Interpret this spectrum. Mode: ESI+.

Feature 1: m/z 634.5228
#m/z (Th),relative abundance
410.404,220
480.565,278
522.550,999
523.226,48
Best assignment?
Reads as inorganic or metal-containing ion. Observed at 30.1 min.

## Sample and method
Source: Homo sapiens
Mass spectrometer: LTQ Orbitrap Velos
Time: 12 h
Treatment: mock infection
Material: primary human airway epithelial cells
Method: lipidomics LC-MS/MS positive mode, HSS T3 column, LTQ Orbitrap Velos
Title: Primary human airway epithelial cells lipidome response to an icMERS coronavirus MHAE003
